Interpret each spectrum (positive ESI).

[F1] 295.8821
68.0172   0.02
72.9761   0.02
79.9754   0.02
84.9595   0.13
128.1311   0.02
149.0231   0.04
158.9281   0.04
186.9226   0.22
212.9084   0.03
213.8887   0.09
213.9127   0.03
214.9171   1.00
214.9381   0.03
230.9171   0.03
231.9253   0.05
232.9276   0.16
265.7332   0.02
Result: Reads as inorganic or metal-containing ion. (p = 0.80). RT = 14.3 min

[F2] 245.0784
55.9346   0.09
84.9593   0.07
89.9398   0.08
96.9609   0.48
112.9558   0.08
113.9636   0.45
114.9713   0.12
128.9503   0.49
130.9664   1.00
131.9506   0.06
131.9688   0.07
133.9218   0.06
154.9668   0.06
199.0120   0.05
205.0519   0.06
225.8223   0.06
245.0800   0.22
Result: Best ion formula, uncertain: C14H13O4+. This scan alone may not settle the call. Some main peaks are unassigned, so the spectrum may be mixed. RT = 15.0 min

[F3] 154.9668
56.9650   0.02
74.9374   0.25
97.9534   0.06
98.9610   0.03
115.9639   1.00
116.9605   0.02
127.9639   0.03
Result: Reads as inorganic or metal-containing ion. (p = 0.80). RT = 14.3 min

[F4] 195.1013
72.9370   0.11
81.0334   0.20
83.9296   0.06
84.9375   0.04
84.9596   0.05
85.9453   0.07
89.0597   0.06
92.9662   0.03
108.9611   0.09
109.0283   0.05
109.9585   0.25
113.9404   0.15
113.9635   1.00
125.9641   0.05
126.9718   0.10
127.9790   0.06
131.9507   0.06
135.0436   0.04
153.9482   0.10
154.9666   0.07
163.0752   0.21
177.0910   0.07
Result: C11H15O3+; most likely C11H14O3 as [M+H]+. No structure assigned. Some main peaks are unassigned, so the spectrum may be mixed. RT = 15.0 min

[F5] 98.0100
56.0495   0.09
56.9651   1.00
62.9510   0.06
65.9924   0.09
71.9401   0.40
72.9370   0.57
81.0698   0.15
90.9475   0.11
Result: Reads as inorganic or metal-containing ion. (p = 0.80). RT = 14.3 min

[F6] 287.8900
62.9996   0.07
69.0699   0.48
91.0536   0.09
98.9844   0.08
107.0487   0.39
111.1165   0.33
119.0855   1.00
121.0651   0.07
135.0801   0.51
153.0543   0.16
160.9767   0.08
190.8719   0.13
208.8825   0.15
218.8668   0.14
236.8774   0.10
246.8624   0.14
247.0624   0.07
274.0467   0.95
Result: By mass alone: 69.0699 C5H9+. RT = 14.8 min

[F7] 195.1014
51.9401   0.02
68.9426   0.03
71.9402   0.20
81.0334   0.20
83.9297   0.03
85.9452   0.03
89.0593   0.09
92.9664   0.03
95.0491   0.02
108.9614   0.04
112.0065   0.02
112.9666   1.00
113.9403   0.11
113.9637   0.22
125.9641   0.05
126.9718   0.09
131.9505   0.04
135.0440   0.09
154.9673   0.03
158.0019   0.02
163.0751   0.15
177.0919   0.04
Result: Best ion formula, uncertain: C11H15O3+. Some main peaks are unassigned, so the spectrum may be mixed. RT = 14.2 min

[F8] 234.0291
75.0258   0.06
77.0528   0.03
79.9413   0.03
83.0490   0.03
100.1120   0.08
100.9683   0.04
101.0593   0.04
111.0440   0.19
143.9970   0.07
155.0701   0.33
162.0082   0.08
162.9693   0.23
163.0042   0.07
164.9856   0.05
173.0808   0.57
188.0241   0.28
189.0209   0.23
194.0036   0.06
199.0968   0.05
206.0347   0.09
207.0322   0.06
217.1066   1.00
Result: Mass differences fit CH2O2 to 188.0241. RT = 14.3 min

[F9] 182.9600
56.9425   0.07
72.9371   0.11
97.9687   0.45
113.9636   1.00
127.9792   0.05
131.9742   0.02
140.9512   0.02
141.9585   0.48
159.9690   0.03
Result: Reads as inorganic or metal-containing ion. (p = 0.80). RT = 14.6 min

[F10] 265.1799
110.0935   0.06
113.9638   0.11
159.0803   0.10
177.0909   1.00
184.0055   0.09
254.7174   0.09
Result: Best ion formula, uncertain: C16H25O3+. (p = 0.68). RT = 14.7 min.
Peak formulas, by exact mass: m/z 177.0909 C11H13O2+ loss of C5H12O

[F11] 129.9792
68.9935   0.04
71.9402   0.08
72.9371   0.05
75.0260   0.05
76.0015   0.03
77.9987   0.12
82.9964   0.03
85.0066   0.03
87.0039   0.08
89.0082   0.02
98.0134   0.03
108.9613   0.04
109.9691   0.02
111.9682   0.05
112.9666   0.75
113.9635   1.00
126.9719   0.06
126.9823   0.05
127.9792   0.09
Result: Reads as inorganic or metal-containing ion. (p = 0.80). RT = 14.3 min

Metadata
Organisms in the study include: Bacteria, Fungi
Instrument: Q Exactive Plus
Preparation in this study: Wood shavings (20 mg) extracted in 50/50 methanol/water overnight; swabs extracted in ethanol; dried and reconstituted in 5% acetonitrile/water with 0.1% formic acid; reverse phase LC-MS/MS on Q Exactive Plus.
Sample: extract: ethanol swab extract; method: reverse phase LC-MS/MS, Q Exactive Plus; material: surface swab extract (ethanol) of wetted wood coupon
Data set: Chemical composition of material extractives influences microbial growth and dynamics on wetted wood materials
